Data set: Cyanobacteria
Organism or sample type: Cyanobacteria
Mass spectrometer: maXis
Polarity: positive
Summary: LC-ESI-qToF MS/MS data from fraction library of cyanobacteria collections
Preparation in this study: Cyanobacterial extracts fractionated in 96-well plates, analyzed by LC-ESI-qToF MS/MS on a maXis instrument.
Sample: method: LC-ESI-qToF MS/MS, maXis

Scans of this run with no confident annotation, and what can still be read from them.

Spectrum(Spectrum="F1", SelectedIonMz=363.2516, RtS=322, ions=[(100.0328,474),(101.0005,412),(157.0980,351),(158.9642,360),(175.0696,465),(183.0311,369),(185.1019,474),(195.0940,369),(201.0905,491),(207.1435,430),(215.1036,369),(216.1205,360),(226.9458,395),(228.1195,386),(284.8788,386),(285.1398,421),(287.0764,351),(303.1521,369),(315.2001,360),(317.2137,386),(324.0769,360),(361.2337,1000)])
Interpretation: Tentative composition C22H35O4+.

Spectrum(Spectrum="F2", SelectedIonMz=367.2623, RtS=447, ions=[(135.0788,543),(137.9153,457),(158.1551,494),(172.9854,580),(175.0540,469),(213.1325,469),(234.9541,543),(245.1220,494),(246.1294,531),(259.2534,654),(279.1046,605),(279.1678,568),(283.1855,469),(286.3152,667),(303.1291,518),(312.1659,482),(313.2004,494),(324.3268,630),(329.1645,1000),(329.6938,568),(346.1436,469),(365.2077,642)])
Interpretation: Tentative composition C23H36NaO2+. This ion alone may not settle the call.

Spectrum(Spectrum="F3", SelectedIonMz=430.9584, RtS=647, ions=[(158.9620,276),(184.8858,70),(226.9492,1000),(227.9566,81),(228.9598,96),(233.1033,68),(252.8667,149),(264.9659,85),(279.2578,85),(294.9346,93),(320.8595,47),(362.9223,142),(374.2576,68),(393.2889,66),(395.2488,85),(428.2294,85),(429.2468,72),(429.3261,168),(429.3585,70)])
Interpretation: Likely inorganic or metal-containing ion.

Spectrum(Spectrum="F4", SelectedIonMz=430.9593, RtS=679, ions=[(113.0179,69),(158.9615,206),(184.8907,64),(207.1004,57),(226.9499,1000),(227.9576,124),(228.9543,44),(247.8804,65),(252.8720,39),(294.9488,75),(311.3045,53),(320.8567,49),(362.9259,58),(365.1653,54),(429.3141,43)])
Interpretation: Likely inorganic or metal-containing ion.

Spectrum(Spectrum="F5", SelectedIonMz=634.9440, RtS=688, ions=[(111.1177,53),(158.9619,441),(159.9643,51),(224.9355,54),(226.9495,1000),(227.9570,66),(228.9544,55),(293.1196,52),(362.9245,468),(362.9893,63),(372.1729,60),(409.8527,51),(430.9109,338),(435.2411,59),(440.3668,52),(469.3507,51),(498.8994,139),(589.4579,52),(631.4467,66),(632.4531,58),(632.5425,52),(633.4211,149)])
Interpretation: Likely inorganic or metal-containing ion. A better scan would help confirm this.

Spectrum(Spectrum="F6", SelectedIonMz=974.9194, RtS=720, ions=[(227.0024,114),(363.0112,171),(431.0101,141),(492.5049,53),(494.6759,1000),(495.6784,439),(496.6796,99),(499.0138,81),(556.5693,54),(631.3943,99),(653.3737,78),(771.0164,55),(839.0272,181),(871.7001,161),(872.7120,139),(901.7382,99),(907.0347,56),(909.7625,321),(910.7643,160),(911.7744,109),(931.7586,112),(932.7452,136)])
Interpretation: Tentative composition C62H120NO6+. A better scan would help confirm this. Much of the strong signal is not assigned to this ion.

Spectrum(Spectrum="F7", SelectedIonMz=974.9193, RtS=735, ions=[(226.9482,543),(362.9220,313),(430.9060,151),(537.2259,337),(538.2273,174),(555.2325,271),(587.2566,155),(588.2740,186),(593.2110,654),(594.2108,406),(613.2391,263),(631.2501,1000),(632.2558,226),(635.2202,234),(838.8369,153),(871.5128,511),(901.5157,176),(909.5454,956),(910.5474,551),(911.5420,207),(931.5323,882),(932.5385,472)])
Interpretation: Tentative composition C62H120NO6+. A better scan would help confirm this. Much of the strong signal is not assigned to this ion.
